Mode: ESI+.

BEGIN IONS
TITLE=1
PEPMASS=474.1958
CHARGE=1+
73.094 391
117.054 667 C5H9O3+
315.121 501 C18H19O5+
333.131 400 C18H21O6+
361.127 696 C19H21O7+
375.143 484 C20H23O7+ (loss of CH9NO4)
379.139 625
389.118 514
393.158 430
407.133 860
421.147 744 C21H25O9+ (loss of 2 H2O + NH3)
425.149 402
439.160 999
457.172 392
END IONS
Likely formula C21H28O11 ([M+NH4]+, ion C21H32NO11+). RT 4.7 min.

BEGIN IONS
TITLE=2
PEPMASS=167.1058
79.054 95 C6H7+ (loss of C4H8O2)
84.959 999
93.069 130 C7H9+ (loss of C3H6O2)
102.970 105
105.069 50 C8H9+ (loss of C2H6O2)
107.085 353 C8H11+ (loss of C2H4O2)
109.064 116 C7H9O+ (loss of C3H6O)
121.064 65 C8H9O+ (loss of C2H6O)
121.100 166 C9H13+ (loss of CH2O2)
125.095 92 C8H13O+ (loss of C2H2O)
125.986 56
131.085 70 C10H11+ (loss of 2 H2O)
149.095 369 C10H13O+ (loss of H2O)
167.106 254 precursor
END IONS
Composition C10H15O2+; not identified further. RT 4.7 min.

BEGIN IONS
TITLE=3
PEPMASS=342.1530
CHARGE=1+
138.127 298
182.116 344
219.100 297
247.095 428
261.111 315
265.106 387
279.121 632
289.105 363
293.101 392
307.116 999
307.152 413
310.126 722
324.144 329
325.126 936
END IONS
Losses from the precursor: NH3 to 325.126, H2O + NH3 to 307.116. By mass alone: 138.127 C9H16N+. No confident formula. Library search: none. RT 4.7 min.

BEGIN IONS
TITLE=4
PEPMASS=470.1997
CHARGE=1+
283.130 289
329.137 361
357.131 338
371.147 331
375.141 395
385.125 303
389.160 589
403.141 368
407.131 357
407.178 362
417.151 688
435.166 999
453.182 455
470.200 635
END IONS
Likely formula C22H28O10 ([M+NH4]+, ion C22H32NO10+). RT 4.7 min.

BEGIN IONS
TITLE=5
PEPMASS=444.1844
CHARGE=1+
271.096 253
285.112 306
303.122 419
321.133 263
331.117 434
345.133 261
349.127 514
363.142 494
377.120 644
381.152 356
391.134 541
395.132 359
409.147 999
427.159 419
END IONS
Likely formula C20H26O10 ([M+NH4]+, ion C20H30NO10+). RT 4.7 min.

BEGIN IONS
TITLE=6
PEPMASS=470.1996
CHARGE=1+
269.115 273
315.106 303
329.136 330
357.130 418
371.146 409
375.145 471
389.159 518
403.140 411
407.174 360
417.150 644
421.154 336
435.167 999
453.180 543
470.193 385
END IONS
Likely formula C22H28O10 ([M+NH4]+, ion C22H32NO10+). RT 4.9 min.

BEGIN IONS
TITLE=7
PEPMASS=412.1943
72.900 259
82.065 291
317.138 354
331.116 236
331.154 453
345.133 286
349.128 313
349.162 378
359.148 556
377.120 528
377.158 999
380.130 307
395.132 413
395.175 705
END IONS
Composition C20H30NO8+; not identified further. RT 4.9 min.

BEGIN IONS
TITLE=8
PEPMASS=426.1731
313.105 244 C18H17O5+
331.116 386 C18H19O6+ (loss of C2H9NO3)
345.135 323
345.162 291
349.127 267 C18H21O7+ (loss of C2H7NO2)
359.110 323 C19H19O7+ (loss of CH9NO2)
363.141 426 C19H23O7+ (loss of CH5NO2)
373.123 328
373.165 375
377.119 343
391.132 999
391.175 419
394.146 276 C19H24NO8+ (loss of CH4O)
409.142 628
END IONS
Composition C20H28NO9+; not identified further. RT 4.9 min.

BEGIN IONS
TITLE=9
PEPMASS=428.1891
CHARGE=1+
287.126 401 C17H19O4+
315.121 471 C18H19O5+
329.136 262 C19H21O5+ (loss of CH9NO4)
333.131 454 C18H21O6+ (loss of C2H9NO3)
347.147 541 C19H23O6+ (loss of CH7NO3)
351.142 294 C18H23O7+ (loss of C2H7NO2)
361.127 425 C19H21O7+ (loss of CH9NO2)
365.160 358
375.141 507 C20H23O7+ (loss of 2 H2O + NH3)
379.140 491
393.113 305
393.153 999
411.168 605
428.195 316
END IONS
Likely formula C20H26O9 ([M+NH4]+, ion C20H30NO9+). RT 4.9 min.

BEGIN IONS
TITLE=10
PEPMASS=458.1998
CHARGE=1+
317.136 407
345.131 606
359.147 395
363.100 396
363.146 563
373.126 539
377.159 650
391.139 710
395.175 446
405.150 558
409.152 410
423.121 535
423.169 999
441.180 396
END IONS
Composition C21H32NO10+; not identified further. RT 4.9 min.

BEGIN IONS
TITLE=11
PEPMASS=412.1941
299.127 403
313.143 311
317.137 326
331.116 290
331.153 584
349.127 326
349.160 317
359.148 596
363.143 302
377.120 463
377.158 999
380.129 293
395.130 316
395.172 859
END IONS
Composition C20H30NO8+; not identified further. RT 5.0 min.

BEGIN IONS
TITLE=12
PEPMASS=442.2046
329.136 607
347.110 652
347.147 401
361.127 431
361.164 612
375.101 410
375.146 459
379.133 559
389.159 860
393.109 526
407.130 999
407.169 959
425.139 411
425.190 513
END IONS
Composition C21H32NO9+; not identified further. This scan alone may not settle the call. RT 5.0 min.

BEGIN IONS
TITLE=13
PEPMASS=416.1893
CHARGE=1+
155.070 387 C8H11O3+
275.126 358 C16H19O4+
289.105 367 C16H17O5+
303.121 375 C17H19O5+
321.094 354
321.131 647 C17H21O6+ (loss of C2H9NO3)
335.147 444 C18H23O6+ (loss of CH7NO3)
349.125 573
353.158 396 C18H25O7+ (loss of CH5NO2)
363.141 819 C19H23O7+ (loss of 2 H2O + NH3)
367.138 412
381.105 385
381.154 999
399.169 395
END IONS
Likely formula C19H26O9 ([M+NH4]+, ion C19H30NO9+). RT 5.0 min.

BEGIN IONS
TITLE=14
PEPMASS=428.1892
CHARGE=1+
287.126 285 C17H19O4+
301.105 287 C17H17O5+
315.121 385 C18H19O5+
329.136 341 C19H21O5+ (loss of CH9NO4)
333.131 465 C18H21O6+ (loss of C2H9NO3)
343.115 365 C19H19O6+ (loss of CH11NO3)
347.147 536 C19H23O6+ (loss of CH7NO3)
361.126 554 C19H21O7+ (loss of CH9NO2)
365.158 441 C19H25O7+ (loss of CH5NO2)
375.141 572 C20H23O7+ (loss of 2 H2O + NH3)
379.139 549
393.113 334
393.153 999
411.166 609
END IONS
Likely formula C20H26O9 ([M+NH4]+, ion C20H30NO9+). RT 5.0 min.

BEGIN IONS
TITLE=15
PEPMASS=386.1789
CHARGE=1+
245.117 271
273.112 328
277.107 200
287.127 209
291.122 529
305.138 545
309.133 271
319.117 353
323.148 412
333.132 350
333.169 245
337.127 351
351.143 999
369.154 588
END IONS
Likely formula C18H24O8 ([M+NH4]+, ion C18H28NO8+). RT 5.0 min.

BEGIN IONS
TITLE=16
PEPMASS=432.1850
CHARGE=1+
259.095 339
277.106 406
291.121 324 C16H19O5+
319.116 543 C17H19O6+
337.125 630
351.142 395 C18H23O7+ (loss of CH7NO3)
365.121 596 C18H21O8+ (loss of CH9NO2)
369.154 310
379.134 599
383.132 344 C18H23O9+ (loss of CH7NO)
397.147 999 C19H25O9+ (loss of H2O + NH3)
414.228 761
415.159 374 C19H27O10+ (loss of NH3)
432.179 610
END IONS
Tentative composition C19H30NO10+. Another ion of the same compound would help confirm this. RT 5.0 min.

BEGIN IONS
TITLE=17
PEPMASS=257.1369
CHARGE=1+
119.085 195 C9H11+
137.095 218 C9H13O+
147.080 531 C10H11O+
165.054 348
165.090 999 C10H13O2+ (loss of C3H8O3)
175.074 203 C11H11O2+ (loss of C2H10O3)
179.106 204 C11H15O2+ (loss of C2H6O3)
183.065 182 C9H11O4+ (loss of C4H10O)
193.049 213
193.085 420 C11H13O3+ (loss of C2H8O2)
197.116 252 C11H17O3+ (loss of C2H4O2)
207.100 186 C12H15O3+ (loss of CH6O2)
225.074 467
225.110 214 C12H17O4+ (loss of CH4O)
END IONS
Likely formula C13H20O5 ([M+H]+, ion C13H21O5+). RT 5.0 min.

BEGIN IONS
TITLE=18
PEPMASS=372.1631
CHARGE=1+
115.075 439 C6H11O2+
231.101 290 C14H15O3+
259.095 292 C15H15O4+
277.105 473 C15H17O5+ (loss of C2H9NO3)
291.121 418 C16H19O5+ (loss of CH7NO3)
295.116 256 C15H19O6+ (loss of C2H7NO2)
298.200 999
305.101 327 C16H17O6+ (loss of CH9NO2)
309.132 529 C16H21O6+ (loss of CH5NO2)
319.115 284 C17H19O6+ (loss of 2 H2O + NH3)
323.111 348 C16H19O7+ (loss of CH7NO)
337.125 817 C17H21O7+ (loss of H2O + NH3)
337.163 358
355.136 533 C17H23O8+ (loss of NH3)
END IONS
Likely formula C17H22O8 ([M+NH4]+, ion C17H26NO8+). RT 5.0 min.

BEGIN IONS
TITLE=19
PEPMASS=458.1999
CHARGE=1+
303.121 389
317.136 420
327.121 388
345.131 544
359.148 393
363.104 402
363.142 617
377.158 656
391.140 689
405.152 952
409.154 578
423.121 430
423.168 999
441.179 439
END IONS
Composition C21H32NO10+; not identified further. RT 5.0 min.

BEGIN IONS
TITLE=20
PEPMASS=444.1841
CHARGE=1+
289.105 347
303.121 262 C17H19O5+
313.106 239 C18H17O5+
331.115 430 C18H19O6+
349.126 543 C18H21O7+ (loss of C2H9NO3)
359.110 243 C19H19O7+ (loss of CH11NO3)
363.140 473
367.136 281 C18H23O8+ (loss of C2H7NO2)
377.120 462 C19H21O8+ (loss of CH9NO2)
381.152 265 C19H25O8+ (loss of CH5NO2)
391.131 428
395.130 448
409.145 999
427.157 412 C20H27O10+ (loss of NH3)
END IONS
Likely formula C20H26O10 ([M+NH4]+, ion C20H30NO10+). RT 5.0 min.

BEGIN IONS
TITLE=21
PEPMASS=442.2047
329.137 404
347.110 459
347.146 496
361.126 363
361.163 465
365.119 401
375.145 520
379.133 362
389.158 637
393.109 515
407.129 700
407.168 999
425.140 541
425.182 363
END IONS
Likely formula C21H28O9 ([M+NH4]+, ion C21H32NO9+). RT 5.1 min.

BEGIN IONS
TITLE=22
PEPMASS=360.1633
86.096 382
187.143 999
205.085 340
219.100 317 C13H15O3+
233.080 310 C13H13O4+
247.095 473 C14H15O4+
265.106 627 C14H17O5+ (loss of C2H9NO3)
279.121 405 C15H19O5+ (loss of CH7NO3)
293.101 609 C15H17O6+ (loss of CH9NO2)
297.132 373 C15H21O6+ (loss of CH5NO2)
307.116 345 C16H19O6+ (loss of 2 H2O + NH3)
311.111 638 C15H19O7+ (loss of CH7NO)
325.127 946 C16H21O7+ (loss of H2O + NH3)
343.135 437
END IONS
Composition C16H26NO8+; not identified further. RT 5.1 min.

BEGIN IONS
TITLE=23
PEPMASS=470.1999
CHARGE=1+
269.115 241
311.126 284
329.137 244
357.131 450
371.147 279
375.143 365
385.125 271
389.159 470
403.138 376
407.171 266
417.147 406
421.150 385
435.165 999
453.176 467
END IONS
Likely formula C22H28O10 ([M+NH4]+, ion C22H32NO10+). RT 5.1 min.

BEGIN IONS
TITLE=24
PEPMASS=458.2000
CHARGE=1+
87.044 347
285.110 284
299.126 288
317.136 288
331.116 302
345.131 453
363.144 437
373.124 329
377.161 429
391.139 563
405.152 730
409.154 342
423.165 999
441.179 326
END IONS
Composition C21H32NO10+; not identified further. RT 5.1 min.

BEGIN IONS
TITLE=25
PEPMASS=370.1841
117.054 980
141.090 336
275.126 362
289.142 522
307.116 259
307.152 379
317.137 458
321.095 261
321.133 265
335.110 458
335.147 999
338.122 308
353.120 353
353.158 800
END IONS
Losses from the precursor: NH3 to 353.158, H2O + NH3 to 335.147. Tentative formulas, best first: C18H28NO7+ 0.73. The first would be C18H24O7 as [M+NH4]+. Under C18H28NO7+: assigned ions: 353.158 C18H25O7+, 335.147 C18H23O6+, 317.137 C18H21O5+, 307.152 C17H23O5+, 307.116 C16H19O6+, 289.142 C17H21O4+, 275.126 C16H19O4+, 141.090 C8H13O2+, 117.054 C5H9O3+. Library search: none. RT 5.1 min.

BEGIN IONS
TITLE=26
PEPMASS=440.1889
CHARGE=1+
299.126 419 C18H19O4+
313.106 316 C18H17O5+
327.121 400 C19H19O5+
341.137 278 C20H21O5+ (loss of CH9NO4)
345.132 583 C19H21O6+ (loss of C2H9NO3)
359.147 613 C20H23O6+ (loss of CH7NO3)
363.145 309
373.127 418 C20H21O7+ (loss of CH9NO2)
377.158 535 C20H25O7+ (loss of CH5NO2)
387.139 568
391.138 479
405.151 999
408.169 337
423.162 764 C21H27O9+ (loss of NH3)
END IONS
Likely formula C21H26O9 ([M+NH4]+, ion C21H30NO9+). RT 5.2 min.

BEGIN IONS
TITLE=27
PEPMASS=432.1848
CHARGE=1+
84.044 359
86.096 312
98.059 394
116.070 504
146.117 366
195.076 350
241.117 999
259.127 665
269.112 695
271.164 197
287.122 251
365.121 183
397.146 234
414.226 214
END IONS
Composition C19H30NO10+; not identified further. RT 5.2 min.

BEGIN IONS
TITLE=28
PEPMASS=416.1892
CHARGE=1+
261.111 359
275.126 436 C16H19O4+
289.105 436 C16H17O5+
303.121 560 C17H19O5+
321.131 613 C17H21O6+ (loss of C2H9NO3)
331.116 369 C18H19O6+ (loss of CH11NO3)
335.147 357 C18H23O6+ (loss of CH7NO3)
349.126 649 C18H21O7+ (loss of CH9NO2)
353.157 434 C18H25O7+ (loss of CH5NO2)
363.141 582 C19H23O7+ (loss of 2 H2O + NH3)
367.136 570 C18H23O8+ (loss of CH7NO)
381.106 417
381.154 999
399.164 403
END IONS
Likely formula C19H26O9 ([M+NH4]+, ion C19H30NO9+). RT 5.2 min.

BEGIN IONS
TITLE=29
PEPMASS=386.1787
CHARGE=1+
88.039 915
95.085 342 C7H11+
175.111 321 C12H15O+
203.105 577 C13H15O2+
273.110 284 C16H17O4+
291.121 390 C16H19O5+ (loss of C2H9NO3)
305.137 342 C17H21O5+ (loss of CH7NO3)
319.116 310 C17H19O6+ (loss of CH9NO2)
323.147 322 C17H23O6+ (loss of CH5NO2)
333.131 296 C18H21O6+ (loss of 2 H2O + NH3)
337.127 321 C17H21O7+ (loss of CH7NO)
351.142 813 C18H23O7+ (loss of H2O + NH3)
354.190 999
369.152 417 C18H25O8+ (loss of NH3)
END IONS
Composition C18H28NO8+; not identified further. RT 5.2 min.

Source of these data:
Listed for the study as a whole: environmental samples, Synechococcus
MS platform: Q Exactive Plus
Preparation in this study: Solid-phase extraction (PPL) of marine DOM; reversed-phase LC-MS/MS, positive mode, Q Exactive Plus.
This injection: method: positive mode MS2, Q Exactive Plus; material: marine dissolved organic matter
Title: DOM Inter-Laboratory-LCMS-2021-Lab030
MassIVE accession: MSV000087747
